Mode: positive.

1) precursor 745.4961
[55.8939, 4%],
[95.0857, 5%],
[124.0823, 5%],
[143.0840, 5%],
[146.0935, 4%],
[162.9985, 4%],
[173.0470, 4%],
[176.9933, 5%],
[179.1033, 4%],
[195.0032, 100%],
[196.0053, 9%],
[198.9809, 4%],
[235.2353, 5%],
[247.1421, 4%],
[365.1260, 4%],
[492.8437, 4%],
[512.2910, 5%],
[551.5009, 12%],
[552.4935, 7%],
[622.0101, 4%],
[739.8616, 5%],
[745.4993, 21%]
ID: Tentative composition C38H75NaO10P+. Class: Glycerophospholipids. tR 490 s.

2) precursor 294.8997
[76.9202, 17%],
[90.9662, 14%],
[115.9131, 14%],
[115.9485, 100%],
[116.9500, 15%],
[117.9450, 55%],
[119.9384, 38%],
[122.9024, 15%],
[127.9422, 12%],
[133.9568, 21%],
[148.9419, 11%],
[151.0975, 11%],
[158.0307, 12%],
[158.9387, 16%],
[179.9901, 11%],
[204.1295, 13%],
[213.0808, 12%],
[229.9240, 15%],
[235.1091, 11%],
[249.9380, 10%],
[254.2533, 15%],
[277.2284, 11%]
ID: Likely inorganic or metal-containing ion. tR 775 s.

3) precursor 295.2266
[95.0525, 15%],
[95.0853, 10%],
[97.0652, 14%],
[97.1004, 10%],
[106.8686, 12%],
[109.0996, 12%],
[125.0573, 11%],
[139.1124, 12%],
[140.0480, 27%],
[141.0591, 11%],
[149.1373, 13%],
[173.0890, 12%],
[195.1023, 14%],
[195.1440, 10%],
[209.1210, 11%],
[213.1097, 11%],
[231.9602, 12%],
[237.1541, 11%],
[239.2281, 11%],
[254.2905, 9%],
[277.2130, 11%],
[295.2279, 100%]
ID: Composition C18H31O3+; not identified further. tR 489 s.

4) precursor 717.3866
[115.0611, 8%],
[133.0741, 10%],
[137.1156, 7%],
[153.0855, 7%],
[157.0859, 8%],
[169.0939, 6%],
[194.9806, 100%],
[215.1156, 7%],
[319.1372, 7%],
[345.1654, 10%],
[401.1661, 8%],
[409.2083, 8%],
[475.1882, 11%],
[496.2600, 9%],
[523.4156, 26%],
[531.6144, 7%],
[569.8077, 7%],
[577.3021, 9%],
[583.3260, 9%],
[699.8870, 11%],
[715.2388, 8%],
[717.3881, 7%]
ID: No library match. No formula scored well. By mass alone: 157.0859 C8H13O3+. tR 587 s.

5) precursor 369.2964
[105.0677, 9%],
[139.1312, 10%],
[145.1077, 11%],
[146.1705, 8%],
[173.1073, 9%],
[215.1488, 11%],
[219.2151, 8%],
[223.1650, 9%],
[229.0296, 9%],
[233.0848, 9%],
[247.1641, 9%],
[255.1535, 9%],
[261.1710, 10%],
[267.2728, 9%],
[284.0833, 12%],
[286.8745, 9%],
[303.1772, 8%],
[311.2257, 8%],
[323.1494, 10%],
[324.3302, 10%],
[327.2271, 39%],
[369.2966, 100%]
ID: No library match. No formula scored well. By mass alone: 145.1077 C5H13N4O+. tR 489 s.

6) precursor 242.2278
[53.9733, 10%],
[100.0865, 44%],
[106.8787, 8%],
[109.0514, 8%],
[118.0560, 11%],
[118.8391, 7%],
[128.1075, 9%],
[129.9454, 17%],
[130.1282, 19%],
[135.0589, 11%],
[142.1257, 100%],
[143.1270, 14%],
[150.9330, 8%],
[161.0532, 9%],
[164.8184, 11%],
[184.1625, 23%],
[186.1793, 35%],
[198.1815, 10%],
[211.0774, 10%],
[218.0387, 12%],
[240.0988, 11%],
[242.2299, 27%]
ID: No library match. No formula scored well. tR 804 s.

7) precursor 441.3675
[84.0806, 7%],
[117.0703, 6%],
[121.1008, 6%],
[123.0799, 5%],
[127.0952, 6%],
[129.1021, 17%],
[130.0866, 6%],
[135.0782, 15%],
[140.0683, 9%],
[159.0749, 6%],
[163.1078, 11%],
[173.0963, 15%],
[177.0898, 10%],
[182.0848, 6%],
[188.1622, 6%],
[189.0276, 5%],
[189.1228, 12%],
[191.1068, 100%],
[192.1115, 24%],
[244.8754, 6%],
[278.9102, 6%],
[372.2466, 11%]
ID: Tentative composition C25H49N2O4+. A better scan would help confirm this. tR 452 s.
Possible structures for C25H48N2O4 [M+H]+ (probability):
6-(dodecanoylamino)-2-(heptanoylamino)hexanoic acid, CCCCCCCCCCCC(=O)NCCCCC(NC(=O)CCCCCC)C(=O)O, p=10%
something else, p=90%

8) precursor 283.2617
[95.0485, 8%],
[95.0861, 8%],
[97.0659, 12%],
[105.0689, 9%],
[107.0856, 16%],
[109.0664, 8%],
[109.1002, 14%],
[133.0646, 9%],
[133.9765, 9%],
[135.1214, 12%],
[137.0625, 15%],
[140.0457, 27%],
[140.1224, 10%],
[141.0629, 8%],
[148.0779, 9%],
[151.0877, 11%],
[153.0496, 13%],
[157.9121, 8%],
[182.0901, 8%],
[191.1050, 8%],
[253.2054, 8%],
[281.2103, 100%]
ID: Tentative composition C18H35O2+. A better scan would help confirm this. Some main peaks are unassigned, so the spectrum may be mixed. tR 473 s.

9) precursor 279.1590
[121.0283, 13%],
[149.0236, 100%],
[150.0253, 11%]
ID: Ion C16H23O4+, likely [M+H]+ of C16H22O4; structure open. Class: Benzene and substituted derivatives. tR 424 s.
Possible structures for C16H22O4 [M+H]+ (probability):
Dibutyl phthalate, CCCCOC(=O)c1ccccc1C(=O)OCCCC, p=29%
Octyl hydrogen phthalate, CCCCCCCCOC(=O)c1ccccc1C(=O)O, p=18%
Diisobutyl phthalate, CC(C)COC(=O)c1ccccc1C(=O)OCC(C)C, p=9%
Butyl isobutyl phthalate, CCCCOC(=O)c1ccccc1C(=O)OCC(C)C, p=4%
MEHP, CCCCC(CC)COC(=O)c1ccccc1C(=O)O, p=3%
something else, p=37%

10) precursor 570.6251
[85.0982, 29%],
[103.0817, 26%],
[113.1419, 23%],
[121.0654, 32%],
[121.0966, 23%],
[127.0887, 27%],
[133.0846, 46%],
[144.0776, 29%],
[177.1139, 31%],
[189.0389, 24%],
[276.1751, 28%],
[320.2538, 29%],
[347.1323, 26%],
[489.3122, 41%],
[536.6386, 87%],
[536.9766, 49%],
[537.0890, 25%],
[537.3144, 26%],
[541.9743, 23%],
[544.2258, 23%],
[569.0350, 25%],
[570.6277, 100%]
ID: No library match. No formula scored well. Neutral losses: H2S to 536.6386. By mass alone: 121.0966 C4H13N2O2+, 121.0654 C8H9O+. tR 410 s.

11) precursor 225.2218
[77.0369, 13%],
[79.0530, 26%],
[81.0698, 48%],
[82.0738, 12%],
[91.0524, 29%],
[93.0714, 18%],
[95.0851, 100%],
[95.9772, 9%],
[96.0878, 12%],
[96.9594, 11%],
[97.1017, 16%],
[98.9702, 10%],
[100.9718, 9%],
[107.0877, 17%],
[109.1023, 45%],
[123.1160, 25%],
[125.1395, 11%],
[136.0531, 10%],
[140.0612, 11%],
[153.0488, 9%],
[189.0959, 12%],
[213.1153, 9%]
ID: Tentative composition C15H29O+. tR 480 s.

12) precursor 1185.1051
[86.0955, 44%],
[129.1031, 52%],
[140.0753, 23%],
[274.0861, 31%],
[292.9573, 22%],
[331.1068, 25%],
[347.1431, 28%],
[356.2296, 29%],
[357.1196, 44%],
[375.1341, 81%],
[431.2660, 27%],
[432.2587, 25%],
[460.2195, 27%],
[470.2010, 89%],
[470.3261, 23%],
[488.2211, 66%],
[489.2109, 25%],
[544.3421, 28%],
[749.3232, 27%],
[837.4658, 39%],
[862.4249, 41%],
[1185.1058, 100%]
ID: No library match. No formula scored well. By mass alone: 129.1031 C6H13N2O+, 86.0955 C5H12N+. Often a marker: 86.0955 (leucine or isoleucine immonium); isomers are possible. tR 463 s.

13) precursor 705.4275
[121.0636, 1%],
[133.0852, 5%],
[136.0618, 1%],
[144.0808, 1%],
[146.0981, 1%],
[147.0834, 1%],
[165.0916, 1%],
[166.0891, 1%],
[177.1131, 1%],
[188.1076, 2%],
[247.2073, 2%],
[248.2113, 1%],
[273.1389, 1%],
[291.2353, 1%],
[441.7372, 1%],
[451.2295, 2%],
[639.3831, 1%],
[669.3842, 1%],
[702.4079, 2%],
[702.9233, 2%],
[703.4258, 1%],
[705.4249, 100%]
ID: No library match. No formula scored well. By mass alone: 165.0916 C10H13O2+, 144.0808 C10H10N+. tR 420 s.

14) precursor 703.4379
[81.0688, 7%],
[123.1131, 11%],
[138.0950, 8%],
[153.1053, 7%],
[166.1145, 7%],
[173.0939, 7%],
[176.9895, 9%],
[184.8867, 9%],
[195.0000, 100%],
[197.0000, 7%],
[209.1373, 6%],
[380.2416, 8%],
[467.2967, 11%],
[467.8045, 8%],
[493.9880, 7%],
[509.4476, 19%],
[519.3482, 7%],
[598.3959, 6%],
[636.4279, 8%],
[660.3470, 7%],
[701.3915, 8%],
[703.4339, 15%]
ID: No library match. No formula scored well. tR 568 s.

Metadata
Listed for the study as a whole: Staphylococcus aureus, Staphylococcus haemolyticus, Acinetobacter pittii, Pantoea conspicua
Mass spectrometer: maXis
This injection: method: C18 reversed phase, positive mode, maXis Impact; extract: 50% methanol; material: bacterial isolate extract
Title: Metabolome vs Metagenome Project
Tags: Bacteria, ISS
Repository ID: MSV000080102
